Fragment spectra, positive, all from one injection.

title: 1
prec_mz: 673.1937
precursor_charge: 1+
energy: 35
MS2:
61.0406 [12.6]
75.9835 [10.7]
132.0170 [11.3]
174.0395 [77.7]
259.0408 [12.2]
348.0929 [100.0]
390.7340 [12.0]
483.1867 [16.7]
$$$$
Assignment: No annotation. RT = 5.2 min

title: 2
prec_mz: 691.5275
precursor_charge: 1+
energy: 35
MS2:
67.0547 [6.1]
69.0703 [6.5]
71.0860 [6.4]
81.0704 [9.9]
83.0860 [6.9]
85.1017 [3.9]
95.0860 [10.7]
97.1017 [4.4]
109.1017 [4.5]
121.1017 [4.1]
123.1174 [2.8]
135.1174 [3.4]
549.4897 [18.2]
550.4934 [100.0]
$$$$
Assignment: Small ions: 95.0860 C7H11+, 83.0860 C6H11+, 81.0704 C6H9+, 71.0860 C5H11+, 69.0703 C5H9+, 67.0547 C5H7+. RT = 10.6 min

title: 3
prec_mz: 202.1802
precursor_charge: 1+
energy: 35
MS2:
52.0027 [3.7]
62.0604 [31.4] <C2H8NO+>
84.0810 [12.0] <C5H10N+ tetrahydropyridinium (piperidine type)>
85.0651 [14.9] <C5H9O+>
102.0918 [100.0] <C5H12NO+>
140.1849 [4.3]
173.9506 [4.0]
174.9916 [5.2]
202.1809 [88.1] <C11H24NO2+ precursor>
$$$$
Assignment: Likely 4-Hydroxy-1-(2-hydroxyethyl)-2,2,6,6-tetramethylpiperidine, CC1(C)CC(O)CC(C)(C)N1CCO (C11H23NO2, [M+H]+). Class: Piperidines. Estimated probability 0.77. RT = 2.2 min.
Chance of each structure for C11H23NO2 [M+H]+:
4-Hydroxy-1-(2-hydroxyethyl)-2,2,6,6-tetramethylpiperidine, CC1(C)CC(O)CC(C)(C)N1CCO 0.77
1-(2-hydroxyethyl)-2,2,5,6-tetramethylpiperidin-4-ol, CC1C(O)CC(C)(C)N(CCO)C1C 0.04
1-(2-hydroxyethyl)-2,2,5,5-tetramethylpiperidin-4-ol, CC1(C)CN(CCO)C(C)(C)CC1O 0.04
other 0.15

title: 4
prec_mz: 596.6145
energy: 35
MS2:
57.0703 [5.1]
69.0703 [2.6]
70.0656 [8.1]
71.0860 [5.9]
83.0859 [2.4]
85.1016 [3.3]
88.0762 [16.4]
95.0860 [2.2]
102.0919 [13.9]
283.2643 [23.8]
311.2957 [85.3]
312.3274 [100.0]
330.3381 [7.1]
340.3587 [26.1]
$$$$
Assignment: Small ions: 102.0919 C5H12NO+, 88.0762 C4H10NO+, 71.0860 C5H11+, 70.0656 C4H8N+, 57.0703 C4H9+. RT = 11.5 min

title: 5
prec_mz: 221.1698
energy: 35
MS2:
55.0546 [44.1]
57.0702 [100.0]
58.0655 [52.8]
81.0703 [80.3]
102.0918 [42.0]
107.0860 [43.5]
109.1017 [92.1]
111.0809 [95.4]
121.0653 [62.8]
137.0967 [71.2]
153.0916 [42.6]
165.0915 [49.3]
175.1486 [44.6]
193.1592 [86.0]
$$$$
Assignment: Small ions: 102.0918 C5H12NO+, 58.0655 C3H8N+, 57.0702 C4H9+. The spectrum may be mixed. RT = 5.4 min

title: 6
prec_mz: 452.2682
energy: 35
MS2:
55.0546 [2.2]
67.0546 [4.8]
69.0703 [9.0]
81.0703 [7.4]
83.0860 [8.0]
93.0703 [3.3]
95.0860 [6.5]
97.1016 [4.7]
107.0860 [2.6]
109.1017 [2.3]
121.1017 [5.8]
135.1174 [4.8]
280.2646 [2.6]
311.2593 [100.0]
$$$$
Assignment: Tentative formulas, best first: C21H42NO7S+, score 0.84. Assuming C21H42NO7S+: peaks explained: 311.2593 C19H35O3+, 135.1174 C10H15+, 121.1017 C9H13+, 97.1016 C7H13+, 95.0860 C7H11+, 83.0860 C6H11+, 81.0703 C6H9+, 69.0703 C5H9+, 67.0546 C5H7+. RT = 10.6 min

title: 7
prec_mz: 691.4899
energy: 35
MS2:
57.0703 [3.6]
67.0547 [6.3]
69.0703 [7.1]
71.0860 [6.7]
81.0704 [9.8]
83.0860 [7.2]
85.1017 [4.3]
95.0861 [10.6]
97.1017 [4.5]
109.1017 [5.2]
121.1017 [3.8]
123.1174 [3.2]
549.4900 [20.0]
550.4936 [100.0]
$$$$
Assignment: Small ions: 109.1017 C8H13+, 95.0861 C7H11+, 83.0860 C6H11+, 81.0704 C6H9+, 71.0860 C5H11+, 69.0703 C5H9+, 67.0547 C5H7+. RT = 11.5 min

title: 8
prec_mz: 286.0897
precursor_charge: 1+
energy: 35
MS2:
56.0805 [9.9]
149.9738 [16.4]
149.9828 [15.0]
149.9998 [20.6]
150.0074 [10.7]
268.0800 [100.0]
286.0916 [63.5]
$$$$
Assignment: Tentative formulas, best first: C10H17NNaO7+, score 0.82; C16H16NO2S+, score 0.09. If right, neutral C10H17NO7, [M+Na]+. Mass differences fit H2O to 268.0800. RT = 2.2 min

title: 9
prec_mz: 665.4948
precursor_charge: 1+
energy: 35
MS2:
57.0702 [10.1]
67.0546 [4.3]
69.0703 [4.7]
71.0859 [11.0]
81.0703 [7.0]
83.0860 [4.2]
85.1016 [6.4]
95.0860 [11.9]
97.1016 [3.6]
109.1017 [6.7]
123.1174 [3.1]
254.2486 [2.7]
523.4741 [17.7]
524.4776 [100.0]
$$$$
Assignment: Composition C35H71NO8P+; not identified further. The selected precursor is its M+1 isotope peak. RT = 10.4 min

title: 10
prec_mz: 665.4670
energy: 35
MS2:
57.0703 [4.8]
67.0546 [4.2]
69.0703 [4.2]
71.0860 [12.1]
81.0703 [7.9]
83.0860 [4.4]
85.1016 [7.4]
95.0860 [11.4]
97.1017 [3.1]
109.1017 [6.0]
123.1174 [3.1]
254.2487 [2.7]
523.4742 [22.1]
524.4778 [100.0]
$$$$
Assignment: Small ions: 109.1017 C8H13+, 95.0860 C7H11+, 85.1016 C6H13+, 81.0703 C6H9+, 71.0860 C5H11+. RT = 10.6 min

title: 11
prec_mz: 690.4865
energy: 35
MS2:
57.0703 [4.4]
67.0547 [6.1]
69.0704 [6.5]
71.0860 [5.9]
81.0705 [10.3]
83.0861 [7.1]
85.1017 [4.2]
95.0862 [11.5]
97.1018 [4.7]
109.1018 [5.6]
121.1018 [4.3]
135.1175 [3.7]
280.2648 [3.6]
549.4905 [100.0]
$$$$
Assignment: Tentative formulas, best first: C40H69NO6P+, score 0.65. Assuming C40H69NO6P+: main product ions: 121.1018 C9H13+, 109.1018 C8H13+, 97.1018 C7H13+, 95.0862 C7H11+, 85.1017 C6H13+, 83.0861 C6H11+, 81.0705 C6H9+, 71.0860 C5H11+, 69.0704 C5H9+, 67.0547 C5H7+, 57.0703 C4H9+. RT = 11.5 min

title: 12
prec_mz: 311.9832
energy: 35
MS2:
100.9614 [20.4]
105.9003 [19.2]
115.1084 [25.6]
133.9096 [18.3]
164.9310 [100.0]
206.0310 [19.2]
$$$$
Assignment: Reads as inorganic or metal-containing ion. Estimated probability 0.65. RT = 0.7 min

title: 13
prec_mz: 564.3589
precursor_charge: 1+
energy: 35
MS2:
57.9424 [26.5]
89.0601 [100.0] <C4H9O2+>
108.9085 [24.5]
133.0863 [85.3] <C6H13O3+>
547.3361 [35.6] <C24H51O13+>
$$$$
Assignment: Tentatively dodecaethylene glycol, OCCOCCOCCOCCOCCOCCOCCOCCOCCOCCOCCOCCO (C24H50O13, [M+NH4]+). Estimated probability 0.59. RT = 7.8 min.
Chance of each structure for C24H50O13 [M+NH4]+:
dodecaethylene glycol, OCCOCCOCCOCCOCCOCCOCCOCCOCCOCCOCCOCCO 0.59
other 0.41

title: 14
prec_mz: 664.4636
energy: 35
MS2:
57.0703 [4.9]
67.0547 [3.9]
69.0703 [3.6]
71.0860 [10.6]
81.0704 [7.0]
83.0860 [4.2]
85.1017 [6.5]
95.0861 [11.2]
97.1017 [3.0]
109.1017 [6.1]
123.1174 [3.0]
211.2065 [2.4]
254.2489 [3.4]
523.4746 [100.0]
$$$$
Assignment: Tentative formulas, best first: C34H66NO11+, score 0.82. If right, neutral C34H62O11, [M+NH4]+. Assuming C34H66NO11+: assigned ions: 523.4746 C33H63O4+, 109.1017 C8H13+, 95.0861 C7H11+, 85.1017 C6H13+, 83.0860 C6H11+, 81.0704 C6H9+, 71.0860 C5H11+, 57.0703 C4H9+. RT = 10.6 min

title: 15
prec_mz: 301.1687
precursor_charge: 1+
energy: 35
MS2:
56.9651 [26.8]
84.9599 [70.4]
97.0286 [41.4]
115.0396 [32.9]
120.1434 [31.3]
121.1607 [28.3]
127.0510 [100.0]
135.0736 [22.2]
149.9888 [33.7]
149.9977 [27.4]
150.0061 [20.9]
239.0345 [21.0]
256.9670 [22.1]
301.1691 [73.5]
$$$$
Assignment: Small ions: 127.0510 C5H7N2O2+, 97.0286 C5H5O2+. RT = 6.4 min

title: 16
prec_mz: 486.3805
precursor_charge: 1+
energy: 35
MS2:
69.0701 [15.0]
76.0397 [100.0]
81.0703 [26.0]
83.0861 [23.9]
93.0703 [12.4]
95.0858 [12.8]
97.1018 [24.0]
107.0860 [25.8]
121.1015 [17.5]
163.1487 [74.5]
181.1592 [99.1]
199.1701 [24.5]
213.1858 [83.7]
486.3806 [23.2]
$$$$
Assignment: Tentative formulas, best first: C27H52NO6+, score 0.57. Assuming C27H52NO6+: fragments: 213.1858 C13H25O2+, 199.1701 C12H23O2+, 181.1592 C12H21O+, 163.1487 C12H19+, 121.1015 C9H13+, 107.0860 C8H11+, 97.1018 C7H13+, 95.0858 C7H11+, 93.0703 C7H9+, 83.0861 C6H11+, 81.0703 C6H9+, 76.0397 C2H6NO2+, 69.0701 C5H9+. RT = 10.6 min

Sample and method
Organism: Vibrio cholerae
Instrument: Thermo Fusion Orbitrap
Strain: N16961 background
Material: bacterial cells
Method: rp pos
Run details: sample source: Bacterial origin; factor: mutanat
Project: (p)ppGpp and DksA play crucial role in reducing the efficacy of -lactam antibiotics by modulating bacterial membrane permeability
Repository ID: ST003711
